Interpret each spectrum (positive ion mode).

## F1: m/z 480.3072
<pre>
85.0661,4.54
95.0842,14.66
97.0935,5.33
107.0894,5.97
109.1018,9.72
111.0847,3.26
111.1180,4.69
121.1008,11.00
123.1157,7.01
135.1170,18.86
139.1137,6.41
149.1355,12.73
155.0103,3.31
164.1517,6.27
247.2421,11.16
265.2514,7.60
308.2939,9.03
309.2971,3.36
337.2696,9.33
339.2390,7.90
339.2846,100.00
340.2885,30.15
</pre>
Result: Composition C23H47NO7P+; not identified further. Eluted at 798 s.

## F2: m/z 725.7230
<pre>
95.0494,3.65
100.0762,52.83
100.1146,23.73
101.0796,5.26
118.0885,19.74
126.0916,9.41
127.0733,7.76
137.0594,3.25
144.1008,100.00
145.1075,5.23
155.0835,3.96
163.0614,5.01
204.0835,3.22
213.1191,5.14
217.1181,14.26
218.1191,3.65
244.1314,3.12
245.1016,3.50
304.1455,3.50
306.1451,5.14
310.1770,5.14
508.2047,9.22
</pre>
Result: By mass alone: 145.1075 C5H13N4O+, 126.0916 C7H12NO+, 100.0762 C5H10NO+. Eluted at 180 s.

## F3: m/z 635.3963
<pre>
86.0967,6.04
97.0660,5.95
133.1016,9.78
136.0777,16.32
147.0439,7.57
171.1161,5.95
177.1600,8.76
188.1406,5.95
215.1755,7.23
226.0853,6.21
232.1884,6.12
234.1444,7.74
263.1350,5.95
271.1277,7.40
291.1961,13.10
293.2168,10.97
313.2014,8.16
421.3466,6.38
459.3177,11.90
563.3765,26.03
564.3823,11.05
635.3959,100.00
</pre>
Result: By mass alone: 133.1016 C10H13+, 86.0967 C5H12N+. Often a marker: 86.0967 (leucine or isoleucine immonium); isomers are possible. Eluted at 331 s.

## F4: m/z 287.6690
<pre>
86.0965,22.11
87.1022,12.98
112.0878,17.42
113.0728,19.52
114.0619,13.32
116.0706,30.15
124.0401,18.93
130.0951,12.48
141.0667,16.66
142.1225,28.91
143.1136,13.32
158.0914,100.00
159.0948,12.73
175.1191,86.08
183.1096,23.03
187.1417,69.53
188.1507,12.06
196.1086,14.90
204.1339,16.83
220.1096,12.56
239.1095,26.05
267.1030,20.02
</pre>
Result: By mass alone: 86.0965 C5H12N+. Often a marker: 86.0965 (leucine or isoleucine immonium); isomers are possible. Eluted at 124 s.

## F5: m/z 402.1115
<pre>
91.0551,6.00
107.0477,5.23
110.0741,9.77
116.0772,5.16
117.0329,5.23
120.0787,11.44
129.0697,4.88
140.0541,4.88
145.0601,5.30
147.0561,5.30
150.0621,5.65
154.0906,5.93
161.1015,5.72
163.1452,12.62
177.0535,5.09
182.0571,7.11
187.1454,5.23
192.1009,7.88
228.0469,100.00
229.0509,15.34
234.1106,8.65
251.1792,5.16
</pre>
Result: By mass alone: 145.0601 C5H9N2O3+, 91.0551 C7H7+. Eluted at 270 s.

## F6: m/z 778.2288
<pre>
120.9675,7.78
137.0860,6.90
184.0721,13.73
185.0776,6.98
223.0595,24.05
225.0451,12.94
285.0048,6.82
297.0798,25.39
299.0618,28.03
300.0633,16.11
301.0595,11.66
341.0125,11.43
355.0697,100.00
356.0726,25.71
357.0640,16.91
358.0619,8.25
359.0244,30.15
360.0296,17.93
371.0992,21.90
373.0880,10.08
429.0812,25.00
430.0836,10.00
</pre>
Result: Reads as siloxane background ion. Confidence 0.95. Eluted at 612 s.

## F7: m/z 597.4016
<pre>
111.1216,5.58
123.0435,100.00 C7H7O2+
135.1175,6.08 C10H15+
141.0211,9.80
147.0461,29.47
148.0460,8.00
160.1243,5.95
161.0596,5.03 C10H9O2+
161.1000,5.21
162.0601,4.90
165.0935,7.69
189.0558,7.38
219.0647,4.96 C12H11O4+
266.0592,5.15
361.3152,6.02
389.3084,6.57
403.3599,29.39
404.3597,12.41
419.3509,15.26 C27H47O3+
421.3643,9.74 C27H49O3+
486.3695,11.72 C31H50O4+•
487.3665,6.95
</pre>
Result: Ion formula probably C33H57O9+. A better scan would help confirm this. Confidence 0.76. Eluted at 462 s.

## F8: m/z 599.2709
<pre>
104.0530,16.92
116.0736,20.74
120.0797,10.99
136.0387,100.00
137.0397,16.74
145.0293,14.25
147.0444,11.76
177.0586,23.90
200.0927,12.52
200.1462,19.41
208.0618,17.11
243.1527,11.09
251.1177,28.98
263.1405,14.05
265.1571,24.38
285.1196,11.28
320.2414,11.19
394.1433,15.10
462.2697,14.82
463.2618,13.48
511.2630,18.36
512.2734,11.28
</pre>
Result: No annotation. Eluted at 240 s.

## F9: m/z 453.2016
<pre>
103.0574,6.60
116.0706,16.55 C5H10NO2+
119.0500,6.84 C8H7O+
126.0899,17.50 C7H12NO+
130.0820,6.12
143.1174,8.03 C7H15N2O+
147.0443,100.00 C9H7O2+
148.0543,8.28
161.1317,8.11 C12H17+
162.0589,12.25
165.0900,9.39 C10H13O2+
182.0600,9.78 C12H8NO+
187.1037,7.00
199.1457,10.74
201.0891,8.20 C13H13O2+
204.1024,36.35 C12H14NO2+
205.1037,13.37
227.1751,7.40
250.0904,7.56
277.1515,7.71
290.1315,9.55
307.1607,10.02
</pre>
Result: Ion formula probably C25H29N2O6+. Confidence 0.53. Eluted at 255 s.

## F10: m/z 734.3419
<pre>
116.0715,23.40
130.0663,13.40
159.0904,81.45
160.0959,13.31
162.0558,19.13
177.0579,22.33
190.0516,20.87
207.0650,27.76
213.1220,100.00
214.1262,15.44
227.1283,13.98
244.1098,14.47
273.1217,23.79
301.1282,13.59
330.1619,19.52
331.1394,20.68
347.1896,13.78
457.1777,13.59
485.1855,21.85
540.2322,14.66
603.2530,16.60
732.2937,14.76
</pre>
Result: By mass alone: 116.0715 C5H10NO2+. Formula candidates: C43H48N3O8+ (score 0.10, explains 92%). Eluted at 222 s.

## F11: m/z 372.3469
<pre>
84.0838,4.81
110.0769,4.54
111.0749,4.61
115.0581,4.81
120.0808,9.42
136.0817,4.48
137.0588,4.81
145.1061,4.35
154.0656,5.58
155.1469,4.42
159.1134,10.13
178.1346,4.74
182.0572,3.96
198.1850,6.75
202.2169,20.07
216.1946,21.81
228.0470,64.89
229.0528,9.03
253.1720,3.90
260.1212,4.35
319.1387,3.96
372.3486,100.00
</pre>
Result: Ion formula probably C22H46NO3+. A better scan would help confirm this. Eluted at 298 s.

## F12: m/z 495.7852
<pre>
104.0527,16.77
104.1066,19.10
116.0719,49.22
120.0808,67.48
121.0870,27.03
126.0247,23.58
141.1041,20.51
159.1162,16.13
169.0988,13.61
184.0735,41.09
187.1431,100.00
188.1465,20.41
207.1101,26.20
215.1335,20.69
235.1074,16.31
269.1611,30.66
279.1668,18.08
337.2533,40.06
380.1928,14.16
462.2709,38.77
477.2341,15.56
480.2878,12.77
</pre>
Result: By mass alone: 159.1162 C12H15+, 120.0808 C8H10N+, 104.1066 C5H14NO+. Often a marker: 120.0808 (phenylalanine immonium), 104.1066 (choline); isomers are possible. Eluted at 246 s.

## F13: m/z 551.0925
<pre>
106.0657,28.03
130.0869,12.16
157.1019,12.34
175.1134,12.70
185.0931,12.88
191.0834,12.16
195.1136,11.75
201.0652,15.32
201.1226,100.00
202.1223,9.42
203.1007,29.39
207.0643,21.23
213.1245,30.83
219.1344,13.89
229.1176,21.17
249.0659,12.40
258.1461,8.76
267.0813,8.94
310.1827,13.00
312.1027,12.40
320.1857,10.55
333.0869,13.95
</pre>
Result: By mass alone: 157.1019 C12H13+, 130.0869 C6H12NO2+, 106.0657 C7H8N+. Eluted at 186 s.

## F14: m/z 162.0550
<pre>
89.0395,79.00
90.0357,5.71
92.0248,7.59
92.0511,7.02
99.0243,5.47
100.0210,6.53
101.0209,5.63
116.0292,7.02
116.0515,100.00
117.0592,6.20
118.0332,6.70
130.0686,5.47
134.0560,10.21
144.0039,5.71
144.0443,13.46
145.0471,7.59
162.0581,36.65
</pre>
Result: Ion formula probably C9H8NO2+. Possibly formed in the source. Eluted at 211 s.

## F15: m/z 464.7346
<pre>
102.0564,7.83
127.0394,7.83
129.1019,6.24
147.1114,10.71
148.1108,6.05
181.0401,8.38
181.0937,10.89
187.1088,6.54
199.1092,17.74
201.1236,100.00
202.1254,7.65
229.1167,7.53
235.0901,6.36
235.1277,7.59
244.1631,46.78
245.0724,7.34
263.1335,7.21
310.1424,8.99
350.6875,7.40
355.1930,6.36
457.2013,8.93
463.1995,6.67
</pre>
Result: By mass alone: 147.1114 C6H15N2O2+, 127.0394 C6H7O3+. Eluted at 176 s.

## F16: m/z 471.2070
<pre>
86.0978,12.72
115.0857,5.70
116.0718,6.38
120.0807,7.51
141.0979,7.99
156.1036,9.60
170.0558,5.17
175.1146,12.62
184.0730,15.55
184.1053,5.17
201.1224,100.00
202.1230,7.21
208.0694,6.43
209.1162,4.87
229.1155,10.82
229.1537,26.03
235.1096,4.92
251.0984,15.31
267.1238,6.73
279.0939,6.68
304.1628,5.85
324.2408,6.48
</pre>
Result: By mass alone: 120.0807 C8H10N+, 115.0857 C5H11N2O+. Eluted at 200 s.

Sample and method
Source: Mus musculus
Instrument: maXis
This injection: material: caecum; extract: methanol-water (7:3); health: healthy; treatment: vehicle gavage; background: antibiotic treated (ampicillin, vancomycin, neomycin, metronidazole); method: C18 reverse phase, ESI positive, maXis Impact HD
Project: Antibiotic Mice All Tissue
Keywords: Antibiotics, Bile Acids, Mice tissue
Repository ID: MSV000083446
